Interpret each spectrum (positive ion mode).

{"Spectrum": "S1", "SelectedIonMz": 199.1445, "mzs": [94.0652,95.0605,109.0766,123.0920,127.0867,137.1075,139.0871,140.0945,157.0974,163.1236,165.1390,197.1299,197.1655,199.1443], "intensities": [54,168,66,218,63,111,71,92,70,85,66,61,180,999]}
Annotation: Best ion formula, uncertain: C10H19N2O2+. (p = 0.76). Eluted at 5.2 min.
Annotated peaks: 94.0652: C6H8N+ | 95.0605: C5H7N2+ | 109.0766: C6H9N2+ (C4H10O2 lost) | 123.0920: C7H11N2+ (C3H8O2 lost) | 127.0867: C6H11N2O+ (C4H8O lost) | 137.1075: C8H13N2+ (C2H6O2 lost) | 139.0871: C7H11N2O+ (C3H8O lost) | 157.0974: C7H13N2O2+ (C3H6 lost) | 163.1236: C10H15N2+ (2 H2O lost) | 199.1443: precursor

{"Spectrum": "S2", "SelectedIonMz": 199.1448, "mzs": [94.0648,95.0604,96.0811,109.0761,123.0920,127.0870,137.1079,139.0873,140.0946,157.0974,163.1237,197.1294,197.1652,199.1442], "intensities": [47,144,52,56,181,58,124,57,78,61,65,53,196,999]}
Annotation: Best ion formula, uncertain: C10H19N2O2+. (p = 0.76). Eluted at 5.2 min.
Annotated peaks: 94.0648: C6H8N+ | 95.0604: C5H7N2+ | 96.0811: C6H10N+ | 109.0761: C6H9N2+ (C4H10O2 lost) | 123.0920: C7H11N2+ (C3H8O2 lost) | 127.0870: C6H11N2O+ (C4H8O lost) | 137.1079: C8H13N2+ (C2H6O2 lost) | 139.0873: C7H11N2O+ (C3H8O lost) | 157.0974: C7H13N2O2+ (C3H6 lost) | 163.1237: C10H15N2+ (2 H2O lost) | 199.1442: precursor

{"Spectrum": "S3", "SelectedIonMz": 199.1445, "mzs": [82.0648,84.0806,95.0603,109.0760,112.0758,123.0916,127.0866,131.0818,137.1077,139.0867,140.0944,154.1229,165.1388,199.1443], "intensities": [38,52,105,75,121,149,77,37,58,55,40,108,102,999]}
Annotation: Likely formula C10H18N2O2 ([M+H]+, ion C10H19N2O2+). (p = 0.73). Eluted at 5.7 min.
Annotated peaks: 82.0648: C5H8N+ | 84.0806: C5H10N+ | 95.0603: C5H7N2+ | 109.0760: C6H9N2+ (C4H10O2 lost) | 112.0758: C6H10NO+ (C4H9NO lost) | 123.0916: C7H11N2+ (C3H8O2 lost) | 127.0866: C6H11N2O+ (C4H8O lost) | 131.0818: C5H11N2O2+ (C5H8 lost) | 137.1077: C8H13N2+ (C2H6O2 lost) | 139.0867: C7H11N2O+ (C3H8O lost) | 154.1229: C9H16NO+ (CH3NO lost) | 199.1443: precursor

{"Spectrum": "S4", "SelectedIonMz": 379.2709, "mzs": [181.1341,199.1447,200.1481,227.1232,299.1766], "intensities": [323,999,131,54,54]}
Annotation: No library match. Tentative formulas, best first: C20H35N4O3+ 0.14. Eluted at 5.6 min.

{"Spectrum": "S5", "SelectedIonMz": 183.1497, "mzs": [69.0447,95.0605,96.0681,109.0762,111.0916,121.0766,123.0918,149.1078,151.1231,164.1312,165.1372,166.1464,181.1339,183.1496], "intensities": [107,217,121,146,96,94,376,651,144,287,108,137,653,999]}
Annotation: Composition C10H19N2O+; not identified further. (p = 0.99). Eluted at 5.0 min.
Annotated peaks: 69.0447: C3H5N2+ | 95.0605: C5H7N2+ (C5H12O lost) | 109.0762: C6H9N2+ (C4H10O lost) | 111.0916: C6H11N2+ (C4H8O lost) | 121.0766: C7H9N2+ (C3H10O lost) | 123.0918: C7H11N2+ (C3H8O lost) | 149.1078: C9H13N2+ (CH6O lost) | 151.1231: C9H15N2+ (CH4O lost) | 164.1312: C10H16N2+• | 183.1496: precursor

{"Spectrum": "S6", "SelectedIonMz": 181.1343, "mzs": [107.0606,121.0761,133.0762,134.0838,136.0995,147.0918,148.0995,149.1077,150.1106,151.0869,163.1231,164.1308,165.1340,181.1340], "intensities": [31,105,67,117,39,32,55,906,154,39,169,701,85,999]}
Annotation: Likely formula C10H16N2O ([M+H]+, ion C10H17N2O+). (p = 0.90). Eluted at 5.7 min.
Annotated peaks: 121.0761: C7H9N2+ (C3H8O lost) | 133.0762: C8H9N2+ (C2H8O lost) | 134.0838: C8H10N2+• | 149.1077: C9H13N2+ (CH4O lost) | 151.0869: C8H11N2O+ (C2H6 lost) | 163.1231: C10H15N2+ (H2O lost) | 164.1308: C10H16N2+• | 181.1340: precursor
Ranked candidates for C10H16N2O [M+H]+: 1-oxido-2,5-di(propan-2-yl)pyrazin-1-ium, CC(C)c1c[n+]([O-])c(C(C)C)cn1: 0.27 | none of these: 0.73

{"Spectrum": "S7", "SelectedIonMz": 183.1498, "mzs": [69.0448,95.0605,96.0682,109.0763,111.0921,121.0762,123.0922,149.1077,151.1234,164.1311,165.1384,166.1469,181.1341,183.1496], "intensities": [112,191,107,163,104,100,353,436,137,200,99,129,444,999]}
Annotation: Composition C10H19N2O+; not identified further. (p = 0.99). Eluted at 4.7 min.
Annotated peaks: 69.0448: C3H5N2+ | 95.0605: C5H7N2+ (C5H12O lost) | 109.0763: C6H9N2+ (C4H10O lost) | 111.0921: C6H11N2+ (C4H8O lost) | 121.0762: C7H9N2+ (C3H10O lost) | 123.0922: C7H11N2+ (C3H8O lost) | 149.1077: C9H13N2+ (CH6O lost) | 151.1234: C9H15N2+ (CH4O lost) | 164.1311: C10H16N2+• | 165.1384: C10H17N2+ (H2O lost) | 183.1496: precursor

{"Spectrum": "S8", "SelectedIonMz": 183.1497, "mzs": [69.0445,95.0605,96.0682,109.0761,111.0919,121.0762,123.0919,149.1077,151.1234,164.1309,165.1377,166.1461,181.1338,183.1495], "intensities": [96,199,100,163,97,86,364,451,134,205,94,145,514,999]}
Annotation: Composition C10H19N2O+; not identified further. (p = 0.99). Eluted at 4.7 min.
Annotated peaks: 69.0445: C3H5N2+ | 95.0605: C5H7N2+ (C5H12O lost) | 109.0761: C6H9N2+ (C4H10O lost) | 111.0919: C6H11N2+ (C4H8O lost) | 121.0762: C7H9N2+ (C3H10O lost) | 123.0919: C7H11N2+ (C3H8O lost) | 149.1077: C9H13N2+ (CH6O lost) | 151.1234: C9H15N2+ (CH4O lost) | 164.1309: C10H16N2+• | 165.1377: C10H17N2+ (H2O lost) | 183.1495: precursor

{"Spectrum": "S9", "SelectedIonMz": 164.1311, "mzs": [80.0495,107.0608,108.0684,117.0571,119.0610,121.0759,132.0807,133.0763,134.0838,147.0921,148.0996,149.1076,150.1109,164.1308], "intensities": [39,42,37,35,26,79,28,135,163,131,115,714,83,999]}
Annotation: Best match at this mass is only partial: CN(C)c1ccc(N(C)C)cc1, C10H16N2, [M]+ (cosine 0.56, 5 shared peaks). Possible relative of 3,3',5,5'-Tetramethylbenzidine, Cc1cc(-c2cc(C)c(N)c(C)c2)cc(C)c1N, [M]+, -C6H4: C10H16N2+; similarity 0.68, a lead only. Formula: undetermined. Low-mass fragments fit 121.0759 C7H9N2+. Eluted at 5.7 min.

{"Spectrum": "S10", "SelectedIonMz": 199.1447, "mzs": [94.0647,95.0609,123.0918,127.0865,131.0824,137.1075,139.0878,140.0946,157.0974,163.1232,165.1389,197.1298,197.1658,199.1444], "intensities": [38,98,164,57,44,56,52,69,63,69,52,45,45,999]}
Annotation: Best ion formula, uncertain: C10H19N2O2+. (p = 0.76). Eluted at 5.5 min.
Annotated peaks: 94.0647: C6H8N+ | 95.0609: C5H7N2+ | 123.0918: C7H11N2+ (C3H8O2 lost) | 127.0865: C6H11N2O+ (C4H8O lost) | 131.0824: C5H11N2O2+ (C5H8 lost) | 137.1075: C8H13N2+ (C2H6O2 lost) | 157.0974: C7H13N2O2+ (C3H6 lost) | 163.1232: C10H15N2+ (2 H2O lost) | 199.1444: precursor

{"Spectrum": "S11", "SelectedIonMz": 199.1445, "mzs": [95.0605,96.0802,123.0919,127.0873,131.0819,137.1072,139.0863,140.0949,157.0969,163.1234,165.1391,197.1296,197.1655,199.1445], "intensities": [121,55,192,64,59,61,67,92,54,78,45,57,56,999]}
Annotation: Best ion formula, uncertain: C10H19N2O2+. (p = 0.76). Eluted at 5.5 min.
Annotated peaks: 95.0605: C5H7N2+ | 96.0802: C6H10N+ | 123.0919: C7H11N2+ (C3H8O2 lost) | 127.0873: C6H11N2O+ (C4H8O lost) | 131.0819: C5H11N2O2+ (C5H8 lost) | 137.1072: C8H13N2+ (C2H6O2 lost) | 139.0863: C7H11N2O+ (C3H8O lost) | 157.0969: C7H13N2O2+ (C3H6 lost) | 163.1234: C10H15N2+ (2 H2O lost) | 199.1445: precursor

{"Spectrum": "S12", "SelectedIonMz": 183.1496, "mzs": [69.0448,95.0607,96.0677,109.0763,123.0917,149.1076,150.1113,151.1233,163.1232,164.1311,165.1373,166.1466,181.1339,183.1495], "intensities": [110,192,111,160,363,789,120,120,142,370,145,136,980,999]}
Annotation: Composition C10H19N2O+; not identified further. (p = 0.99). Eluted at 5.2 min.
Annotated peaks: 69.0448: C3H5N2+ | 95.0607: C5H7N2+ (C5H12O lost) | 109.0763: C6H9N2+ (C4H10O lost) | 123.0917: C7H11N2+ (C3H8O lost) | 149.1076: C9H13N2+ (CH6O lost) | 151.1233: C9H15N2+ (CH4O lost) | 164.1311: C10H16N2+• | 183.1495: precursor

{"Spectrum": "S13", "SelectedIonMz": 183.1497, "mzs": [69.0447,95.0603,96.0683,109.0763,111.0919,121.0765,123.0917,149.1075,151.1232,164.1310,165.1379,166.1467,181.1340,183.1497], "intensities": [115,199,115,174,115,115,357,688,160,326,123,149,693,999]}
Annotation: Composition C10H19N2O+; not identified further. (p = 0.99). Eluted at 5.0 min.
Annotated peaks: 69.0447: C3H5N2+ | 95.0603: C5H7N2+ (C5H12O lost) | 109.0763: C6H9N2+ (C4H10O lost) | 111.0919: C6H11N2+ (C4H8O lost) | 121.0765: C7H9N2+ (C3H10O lost) | 123.0917: C7H11N2+ (C3H8O lost) | 149.1075: C9H13N2+ (CH6O lost) | 151.1232: C9H15N2+ (CH4O lost) | 164.1310: C10H16N2+• | 165.1379: C10H17N2+ (H2O lost) | 183.1497: precursor

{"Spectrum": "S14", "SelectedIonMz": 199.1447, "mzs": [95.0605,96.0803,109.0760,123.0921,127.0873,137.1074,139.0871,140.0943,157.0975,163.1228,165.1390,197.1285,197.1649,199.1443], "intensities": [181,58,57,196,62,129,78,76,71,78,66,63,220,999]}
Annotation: Best ion formula, uncertain: C10H19N2O2+. (p = 0.76). Eluted at 5.0 min.
Annotated peaks: 95.0605: C5H7N2+ | 96.0803: C6H10N+ | 109.0760: C6H9N2+ (C4H10O2 lost) | 123.0921: C7H11N2+ (C3H8O2 lost) | 127.0873: C6H11N2O+ (C4H8O lost) | 137.1074: C8H13N2+ (C2H6O2 lost) | 139.0871: C7H11N2O+ (C3H8O lost) | 157.0975: C7H13N2O2+ (C3H6 lost) | 163.1228: C10H15N2+ (2 H2O lost) | 199.1443: precursor

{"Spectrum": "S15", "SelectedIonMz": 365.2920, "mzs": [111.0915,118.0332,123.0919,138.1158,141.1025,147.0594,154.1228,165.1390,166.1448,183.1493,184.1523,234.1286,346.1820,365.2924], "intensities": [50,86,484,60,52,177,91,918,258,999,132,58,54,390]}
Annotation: Possibly a dimer of the ion at 183.1493. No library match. Formula: undetermined. Low-mass fragments fit 165.1390 C10H17N2+, 141.1025 C7H13N2O+, 123.0919 C7H11N2+. Eluted at 5.7 min.

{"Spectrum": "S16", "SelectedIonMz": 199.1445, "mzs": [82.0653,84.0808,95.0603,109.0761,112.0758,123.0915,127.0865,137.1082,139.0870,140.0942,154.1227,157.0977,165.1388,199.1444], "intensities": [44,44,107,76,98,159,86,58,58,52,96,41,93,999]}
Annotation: Likely formula C10H18N2O2 ([M+H]+, ion C10H19N2O2+). (p = 0.73). Eluted at 5.7 min.
Annotated peaks: 82.0653: C5H8N+ | 84.0808: C5H10N+ | 95.0603: C5H7N2+ | 109.0761: C6H9N2+ (C4H10O2 lost) | 112.0758: C6H10NO+ (C4H9NO lost) | 123.0915: C7H11N2+ (C3H8O2 lost) | 127.0865: C6H11N2O+ (C4H8O lost) | 137.1082: C8H13N2+ (C2H6O2 lost) | 139.0870: C7H11N2O+ (C3H8O lost) | 154.1227: C9H16NO+ (CH3NO lost) | 157.0977: C7H13N2O2+ (C3H6 lost) | 199.1444: precursor

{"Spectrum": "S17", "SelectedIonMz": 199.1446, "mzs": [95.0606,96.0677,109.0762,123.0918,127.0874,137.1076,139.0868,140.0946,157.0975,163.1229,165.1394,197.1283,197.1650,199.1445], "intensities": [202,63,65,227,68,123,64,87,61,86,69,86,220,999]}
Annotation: Best ion formula, uncertain: C10H19N2O2+. (p = 0.76). Eluted at 5.0 min.
Annotated peaks: 95.0606: C5H7N2+ | 109.0762: C6H9N2+ (C4H10O2 lost) | 123.0918: C7H11N2+ (C3H8O2 lost) | 127.0874: C6H11N2O+ (C4H8O lost) | 137.1076: C8H13N2+ (C2H6O2 lost) | 139.0868: C7H11N2O+ (C3H8O lost) | 157.0975: C7H13N2O2+ (C3H6 lost) | 163.1229: C10H15N2+ (2 H2O lost) | 199.1445: precursor

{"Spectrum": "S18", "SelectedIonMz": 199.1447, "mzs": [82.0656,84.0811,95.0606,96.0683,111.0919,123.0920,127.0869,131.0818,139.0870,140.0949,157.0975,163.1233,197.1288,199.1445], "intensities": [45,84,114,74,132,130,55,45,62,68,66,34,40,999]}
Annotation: Best ion formula, uncertain: C10H19N2O2+. (p = 0.76). Eluted at 4.7 min.
Annotated peaks: 82.0656: C5H8N+ | 84.0811: C5H10N+ | 95.0606: C5H7N2+ | 111.0919: C6H11N2+ (C4H8O2 lost) | 123.0920: C7H11N2+ (C3H8O2 lost) | 127.0869: C6H11N2O+ (C4H8O lost) | 131.0818: C5H11N2O2+ (C5H8 lost) | 139.0870: C7H11N2O+ (C3H8O lost) | 157.0975: C7H13N2O2+ (C3H6 lost) | 163.1233: C10H15N2+ (2 H2O lost) | 199.1445: precursor

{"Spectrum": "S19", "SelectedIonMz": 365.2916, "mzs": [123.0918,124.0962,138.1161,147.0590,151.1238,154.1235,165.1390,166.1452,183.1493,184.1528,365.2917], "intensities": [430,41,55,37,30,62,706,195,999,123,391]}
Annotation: Possibly a dimer of the ion at 183.1493. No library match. Tentative formulas, best first: C20H37N4O2+ 0.46. Low-mass fragments fit 165.1390 C10H17N2+, 154.1235 C9H16NO+, 123.0918 C7H11N2+. Eluted at 5.6 min.

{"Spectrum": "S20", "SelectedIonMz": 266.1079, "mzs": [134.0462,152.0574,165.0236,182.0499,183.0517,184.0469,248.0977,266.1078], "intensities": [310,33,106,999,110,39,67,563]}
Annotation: [M+H]+ of C11H15N5OS, probably CSc1nc(NCC=C(C)CO)c2[nH]cnc2n1. Likely class: Imidazopyrimidines. (p = 0.73). Eluted at 4.8 min.
Annotated peaks: 134.0462: C5H4N5+ | 165.0236: C6H5N4S+ from *c1nc(SC)nc2nc[nH]c12 | 182.0499: C6H8N5S+ from *Nc1nc(SC)nc2nc[nH]c12 | 248.0977: C11H14N5S+ (H2O lost) | 266.1078: precursor
Ranked candidates for C11H15N5OS [M+H]+: CSc1nc(NCC=C(C)CO)c2[nH]cnc2n1: 0.73 | none of these: 0.27

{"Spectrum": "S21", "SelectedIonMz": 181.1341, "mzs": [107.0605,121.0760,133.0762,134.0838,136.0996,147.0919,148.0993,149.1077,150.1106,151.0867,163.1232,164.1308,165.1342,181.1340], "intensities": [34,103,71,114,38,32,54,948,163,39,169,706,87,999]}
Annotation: Likely formula C10H16N2O ([M+H]+, ion C10H17N2O+). (p = 0.90). Eluted at 5.4 min.
Annotated peaks: 121.0760: C7H9N2+ (C3H8O lost) | 133.0762: C8H9N2+ (C2H8O lost) | 134.0838: C8H10N2+• | 149.1077: C9H13N2+ (CH4O lost) | 151.0867: C8H11N2O+ (C2H6 lost) | 163.1232: C10H15N2+ (H2O lost) | 164.1308: C10H16N2+• | 181.1340: precursor
Ranked candidates for C10H16N2O [M+H]+: 1-oxido-2,5-di(propan-2-yl)pyrazin-1-ium, CC(C)c1c[n+]([O-])c(C(C)C)cn1: 0.27 | none of these: 0.73

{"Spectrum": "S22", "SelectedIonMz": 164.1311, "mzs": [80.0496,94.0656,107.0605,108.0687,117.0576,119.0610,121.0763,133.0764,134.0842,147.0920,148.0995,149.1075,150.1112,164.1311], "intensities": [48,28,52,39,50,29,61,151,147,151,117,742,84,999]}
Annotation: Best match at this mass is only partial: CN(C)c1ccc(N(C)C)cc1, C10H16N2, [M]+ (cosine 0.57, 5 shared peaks). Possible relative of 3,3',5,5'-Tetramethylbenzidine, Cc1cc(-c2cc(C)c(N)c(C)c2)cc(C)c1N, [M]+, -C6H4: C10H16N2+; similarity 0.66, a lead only. Formula: undetermined. Low-mass fragments fit 107.0605 C6H7N2+. Eluted at 5.4 min.

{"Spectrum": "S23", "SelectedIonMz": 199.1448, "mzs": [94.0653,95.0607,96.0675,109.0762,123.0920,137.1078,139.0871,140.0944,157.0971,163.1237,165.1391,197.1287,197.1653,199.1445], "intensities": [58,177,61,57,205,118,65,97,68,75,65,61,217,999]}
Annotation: Best ion formula, uncertain: C10H19N2O2+. (p = 0.76). Eluted at 4.9 min.
Annotated peaks: 94.0653: C6H8N+ | 95.0607: C5H7N2+ | 109.0762: C6H9N2+ (C4H10O2 lost) | 123.0920: C7H11N2+ (C3H8O2 lost) | 137.1078: C8H13N2+ (C2H6O2 lost) | 139.0871: C7H11N2O+ (C3H8O lost) | 157.0971: C7H13N2O2+ (C3H6 lost) | 163.1237: C10H15N2+ (2 H2O lost) | 199.1445: precursor

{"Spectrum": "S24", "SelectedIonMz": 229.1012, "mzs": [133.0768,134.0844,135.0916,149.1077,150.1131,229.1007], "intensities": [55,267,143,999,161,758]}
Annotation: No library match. Tentative formulas, best first: C10H17N2O2S+ 0.52. The first would be C10H16N2O2S as [M+H]+. If C10H17N2O2S+: main product ions: 149.1077 C9H13N2+, 135.0916 C8H11N2+, 133.0768 C8H9N2+. Eluted at 4.7 min.

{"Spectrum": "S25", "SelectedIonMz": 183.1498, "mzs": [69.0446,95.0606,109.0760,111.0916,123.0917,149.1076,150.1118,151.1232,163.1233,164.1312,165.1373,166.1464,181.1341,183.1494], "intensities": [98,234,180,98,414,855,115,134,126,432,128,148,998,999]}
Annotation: Composition C10H19N2O+; not identified further. (p = 0.99). Eluted at 5.2 min.
Annotated peaks: 69.0446: C3H5N2+ | 95.0606: C5H7N2+ (C5H12O lost) | 109.0760: C6H9N2+ (C4H10O lost) | 111.0916: C6H11N2+ (C4H8O lost) | 123.0917: C7H11N2+ (C3H8O lost) | 149.1076: C9H13N2+ (CH6O lost) | 151.1232: C9H15N2+ (CH4O lost) | 164.1312: C10H16N2+• | 183.1494: precursor

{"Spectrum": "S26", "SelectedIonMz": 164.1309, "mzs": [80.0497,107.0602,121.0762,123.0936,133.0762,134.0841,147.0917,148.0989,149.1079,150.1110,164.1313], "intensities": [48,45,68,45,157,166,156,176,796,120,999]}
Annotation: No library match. Formula: undetermined. Low-mass fragments fit 107.0602 C6H7N2+. Eluted at 5.4 min.

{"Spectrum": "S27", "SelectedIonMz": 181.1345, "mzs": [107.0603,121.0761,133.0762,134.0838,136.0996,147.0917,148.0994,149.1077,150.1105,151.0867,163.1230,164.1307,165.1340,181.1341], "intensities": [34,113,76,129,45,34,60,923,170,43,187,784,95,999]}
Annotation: Likely formula C10H16N2O ([M+H]+, ion C10H17N2O+). (p = 0.90). Eluted at 5.6 min.
Annotated peaks: 121.0761: C7H9N2+ (C3H8O lost) | 133.0762: C8H9N2+ (C2H8O lost) | 134.0838: C8H10N2+• | 149.1077: C9H13N2+ (CH4O lost) | 151.0867: C8H11N2O+ (C2H6 lost) | 163.1230: C10H15N2+ (H2O lost) | 164.1307: C10H16N2+• | 181.1341: precursor
Ranked candidates for C10H16N2O [M+H]+: 1-oxido-2,5-di(propan-2-yl)pyrazin-1-ium, CC(C)c1c[n+]([O-])c(C(C)C)cn1: 0.27 | none of these: 0.73

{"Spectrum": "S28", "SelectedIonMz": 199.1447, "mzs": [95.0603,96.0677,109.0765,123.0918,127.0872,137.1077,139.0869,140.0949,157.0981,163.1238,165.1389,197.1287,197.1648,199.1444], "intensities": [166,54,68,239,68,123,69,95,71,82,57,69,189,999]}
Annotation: Best ion formula, uncertain: C10H19N2O2+. (p = 0.76). Eluted at 5.2 min.
Annotated peaks: 95.0603: C5H7N2+ | 109.0765: C6H9N2+ (C4H10O2 lost) | 123.0918: C7H11N2+ (C3H8O2 lost) | 127.0872: C6H11N2O+ (C4H8O lost) | 137.1077: C8H13N2+ (C2H6O2 lost) | 139.0869: C7H11N2O+ (C3H8O lost) | 163.1238: C10H15N2+ (2 H2O lost) | 199.1444: precursor

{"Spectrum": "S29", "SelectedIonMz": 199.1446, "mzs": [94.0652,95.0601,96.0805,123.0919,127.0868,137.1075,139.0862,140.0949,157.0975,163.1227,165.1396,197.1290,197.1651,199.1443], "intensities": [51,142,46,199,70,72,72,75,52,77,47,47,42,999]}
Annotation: Best ion formula, uncertain: C10H19N2O2+. (p = 0.76). Eluted at 5.5 min.
Annotated peaks: 94.0652: C6H8N+ | 95.0601: C5H7N2+ | 96.0805: C6H10N+ | 123.0919: C7H11N2+ (C3H8O2 lost) | 127.0868: C6H11N2O+ (C4H8O lost) | 137.1075: C8H13N2+ (C2H6O2 lost) | 139.0862: C7H11N2O+ (C3H8O lost) | 157.0975: C7H13N2O2+ (C3H6 lost) | 163.1227: C10H15N2+ (2 H2O lost) | 199.1443: precursor

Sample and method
Species: Burkholderia cenocepacia
MS platform: impact II
Preparation in this study: Cultures extracted with ethyl acetate or C18 SPE; extracts analysed by UPLC-HRMS/MS on a Bruker impact II in positive mode.
Extract: ethyl acetate
Method: positive mode, impact II
Strain: K56-2
Medium: M9 minimal medium
Genotype: wild type
Data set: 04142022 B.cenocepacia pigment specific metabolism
